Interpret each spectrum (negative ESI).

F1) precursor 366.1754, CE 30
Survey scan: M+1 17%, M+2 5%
Peak: 366.1736 / 100 precursor
Peak: 120.0128 / 68 C3H6NO2S-
Peak: 288.1960 / 36 C18H26NO2- loss of CH2O2S
Peak: 322.1851 / 26 C18H28NO2S- loss of CO2
Peak: 244.2082 / 14
Peak: 233.1377 / 11 C15H21S-
Peak: 52.9828 / 9
Peak: 84.0824 / 9 C5H10N-
Peak: 218.8722 / 8
Peak: 61.9884 / 8
Peak: 79.9155 / 7
Annotation: Ion formula C19H28NO4S-; adduct and structure open. Class: Carboxylic acids and derivatives. A better scan would help confirm this. Estimated probability 0.98. RT 697 s.

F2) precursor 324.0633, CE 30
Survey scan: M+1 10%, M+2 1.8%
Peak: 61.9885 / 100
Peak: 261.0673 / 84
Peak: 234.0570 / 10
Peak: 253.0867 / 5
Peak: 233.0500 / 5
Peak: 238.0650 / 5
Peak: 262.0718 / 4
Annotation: No confident match or formula. RT 700 s.

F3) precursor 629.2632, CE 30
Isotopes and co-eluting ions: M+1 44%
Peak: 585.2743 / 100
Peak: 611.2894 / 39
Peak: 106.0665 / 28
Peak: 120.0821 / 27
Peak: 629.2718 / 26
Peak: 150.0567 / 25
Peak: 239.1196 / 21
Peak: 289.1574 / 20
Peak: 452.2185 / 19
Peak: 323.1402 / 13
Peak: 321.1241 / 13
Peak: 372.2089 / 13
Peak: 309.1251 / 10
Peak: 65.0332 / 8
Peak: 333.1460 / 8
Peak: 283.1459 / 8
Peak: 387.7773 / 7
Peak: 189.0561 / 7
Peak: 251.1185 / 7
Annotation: No confident match or formula. RT 712 s.

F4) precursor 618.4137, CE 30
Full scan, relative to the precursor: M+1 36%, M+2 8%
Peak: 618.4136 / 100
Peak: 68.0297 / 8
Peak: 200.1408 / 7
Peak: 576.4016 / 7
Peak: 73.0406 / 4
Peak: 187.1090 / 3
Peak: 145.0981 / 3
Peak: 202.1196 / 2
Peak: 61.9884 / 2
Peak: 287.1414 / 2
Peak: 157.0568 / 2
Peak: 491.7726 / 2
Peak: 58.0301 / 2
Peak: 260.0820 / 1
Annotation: Precursor loses C2H2O to 576.4016. RT 714 s.

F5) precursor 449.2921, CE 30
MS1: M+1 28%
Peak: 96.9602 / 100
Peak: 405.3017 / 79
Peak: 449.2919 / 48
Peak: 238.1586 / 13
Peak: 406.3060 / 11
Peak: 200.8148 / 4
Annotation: Ion formula probably C26H41O6-. RT 714 s.

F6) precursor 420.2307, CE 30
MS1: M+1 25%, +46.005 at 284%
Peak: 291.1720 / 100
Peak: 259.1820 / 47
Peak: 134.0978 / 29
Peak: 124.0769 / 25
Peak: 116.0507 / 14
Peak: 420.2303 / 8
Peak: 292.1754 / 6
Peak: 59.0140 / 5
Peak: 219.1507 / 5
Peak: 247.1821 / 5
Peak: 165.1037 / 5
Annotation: Formula candidates: C25H30N3O3- (score 0.15, explains 91%). RT 717 s.

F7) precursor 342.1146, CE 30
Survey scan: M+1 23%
Peak: 236.0723 / 100 C15H10NO2-
Peak: 342.1145 / 61 precursor
Peak: 93.0348 / 7 C6H5O-
Peak: 248.0726 / 6
Peak: 237.0752 / 6
Peak: 222.0926 / 5 C15H12NO-
Annotation: Ion formula probably C22H16NO3-. Estimated probability 0.51. RT 723 s.
Ranked candidates for C22H17NO3 [M-H]-: Uvarindole C, O=C(c1ccccc1O)c1[nH]c2ccccc2c1Cc1ccccc1O (0.20); something else (0.80)

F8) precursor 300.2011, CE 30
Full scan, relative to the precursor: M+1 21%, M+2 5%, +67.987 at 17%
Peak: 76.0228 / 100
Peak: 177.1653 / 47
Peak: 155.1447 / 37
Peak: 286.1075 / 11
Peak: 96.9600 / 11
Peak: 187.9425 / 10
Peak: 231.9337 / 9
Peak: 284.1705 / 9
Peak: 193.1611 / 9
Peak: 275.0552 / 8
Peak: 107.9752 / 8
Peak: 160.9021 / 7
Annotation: Formula candidates: C16H30NO2S- (score 0.23, explains 46%). RT 728 s.

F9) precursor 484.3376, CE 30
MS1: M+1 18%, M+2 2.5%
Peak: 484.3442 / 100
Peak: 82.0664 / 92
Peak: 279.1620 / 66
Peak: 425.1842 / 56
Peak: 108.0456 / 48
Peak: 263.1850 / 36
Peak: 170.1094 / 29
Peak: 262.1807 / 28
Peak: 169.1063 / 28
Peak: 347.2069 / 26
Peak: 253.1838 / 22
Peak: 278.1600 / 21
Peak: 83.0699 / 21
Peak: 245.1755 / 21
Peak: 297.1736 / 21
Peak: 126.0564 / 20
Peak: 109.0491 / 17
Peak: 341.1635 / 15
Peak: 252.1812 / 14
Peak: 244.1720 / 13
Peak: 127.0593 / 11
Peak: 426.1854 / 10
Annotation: Ion formula probably C27H47O7-. The selected precursor is its M+1 isotope peak. RT 728 s.

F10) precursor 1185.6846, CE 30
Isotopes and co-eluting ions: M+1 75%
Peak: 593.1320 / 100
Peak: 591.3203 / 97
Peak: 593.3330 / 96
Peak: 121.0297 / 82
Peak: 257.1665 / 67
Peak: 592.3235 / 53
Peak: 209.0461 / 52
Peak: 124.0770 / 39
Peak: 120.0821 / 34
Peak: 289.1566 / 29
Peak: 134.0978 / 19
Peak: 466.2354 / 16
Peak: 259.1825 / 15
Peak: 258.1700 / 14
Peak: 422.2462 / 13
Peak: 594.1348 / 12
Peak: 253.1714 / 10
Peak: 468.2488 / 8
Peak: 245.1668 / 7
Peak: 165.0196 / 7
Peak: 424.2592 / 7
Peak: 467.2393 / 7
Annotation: No annotation. RT 744 s.

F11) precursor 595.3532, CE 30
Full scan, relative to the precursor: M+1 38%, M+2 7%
Peak: 595.3494 / 100 precursor
Peak: 259.1820 / 82 C16H23N2O-
Peak: 134.0977 / 57 C9H12N-
Peak: 121.0297 / 30 C7H5O2-
Peak: 291.1721 / 24 C16H23N2O3-
Peak: 124.0770 / 22 C7H10NO-
Peak: 209.0460 / 11
Peak: 122.0331 / 10
Peak: 260.1856 / 9
Peak: 210.0493 / 6
Peak: 257.1666 / 6 C16H21N2O-
Peak: 211.0512 / 4 C12H7N2O2-
Peak: 120.0821 / 4 C8H10N-
Peak: 219.1507 / 4 C13H19N2O-
Peak: 135.1010 / 4
Peak: 258.1701 / 4 C13H24NO4-
Peak: 59.0140 / 3 C2H3O2- acetate or sugar cross-ring ion
Peak: 292.1750 / 3
Annotation: Likely Stercobilinogen, CCC1C(=O)NC(Cc2[nH]c(Cc3[nH]c(CC4NC(=O)C(C)C4CC)c(C)c3CCC(=O)O)c(CCC(=O)O)c2C)C1C (C33H48N4O6, [M-H]-). Estimated probability 0.71. RT 745 s.
Ranked candidates for C33H48N4O6 [M-H]-: Stercobilinogen, CCC1C(=O)NC(Cc2[nH]c(Cc3[nH]c(CC4NC(=O)C(C)C4CC)c(C)c3CCC(=O)O)c(CCC(=O)O)c2C)C1C (0.71); something else (0.29)

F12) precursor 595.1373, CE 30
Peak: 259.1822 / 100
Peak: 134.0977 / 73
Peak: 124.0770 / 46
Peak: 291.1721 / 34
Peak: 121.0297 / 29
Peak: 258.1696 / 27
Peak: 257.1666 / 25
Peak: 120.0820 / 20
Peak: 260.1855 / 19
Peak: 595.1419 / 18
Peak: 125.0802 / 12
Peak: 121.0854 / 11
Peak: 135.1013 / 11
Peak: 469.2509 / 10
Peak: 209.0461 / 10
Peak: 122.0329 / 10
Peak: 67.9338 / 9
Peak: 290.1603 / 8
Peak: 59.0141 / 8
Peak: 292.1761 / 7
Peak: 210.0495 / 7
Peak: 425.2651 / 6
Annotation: Ion formula probably C30H25O13-. The selected precursor is its M+2 isotope peak. The spectrum may be mixed. RT 746 s.

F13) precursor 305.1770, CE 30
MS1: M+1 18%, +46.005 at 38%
Peak: 305.1767 / 100 precursor
Peak: 136.0534 / 42 C8H8O2-•
Peak: 261.1863 / 15 C17H25O2- loss of CO2
Peak: 149.0612 / 14 C9H9O2-
Peak: 128.1187 / 3
Peak: 101.8588 / 3
Peak: 58.9224 / 2
Annotation: [M-H]- of C18H26O4; best candidate, uncertain: 5'-Carboxy-gamma-chromanol, Cc1c(O)cc2c(c1C)OC(C)(CCCC(C)C(=O)O)CC2. Estimated probability 0.66. RT 749 s.
Ranked candidates for C18H26O4 [M-H]-: 5'-Carboxy-gamma-chromanol, Cc1c(O)cc2c(c1C)OC(C)(CCCC(C)C(=O)O)CC2 (0.66); something else (0.34)

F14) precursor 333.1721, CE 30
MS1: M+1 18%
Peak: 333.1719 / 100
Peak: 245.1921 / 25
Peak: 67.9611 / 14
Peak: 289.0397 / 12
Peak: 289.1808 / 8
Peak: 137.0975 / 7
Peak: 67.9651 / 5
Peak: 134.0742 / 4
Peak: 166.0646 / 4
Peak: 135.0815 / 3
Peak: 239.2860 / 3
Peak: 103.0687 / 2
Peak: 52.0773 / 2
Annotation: Precursor loses CO2 to 289.1808. RT 750 s.

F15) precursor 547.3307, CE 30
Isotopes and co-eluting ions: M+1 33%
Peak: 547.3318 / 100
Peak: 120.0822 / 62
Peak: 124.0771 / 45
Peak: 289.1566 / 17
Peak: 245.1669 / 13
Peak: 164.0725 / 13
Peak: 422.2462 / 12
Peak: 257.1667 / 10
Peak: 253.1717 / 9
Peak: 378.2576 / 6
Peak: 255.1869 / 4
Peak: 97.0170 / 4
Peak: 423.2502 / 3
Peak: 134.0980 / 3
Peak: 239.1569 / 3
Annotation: Unassigned. RT 771 s.

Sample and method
Acquired on: Thermo Scientific Q Exactive Plus
MassIVE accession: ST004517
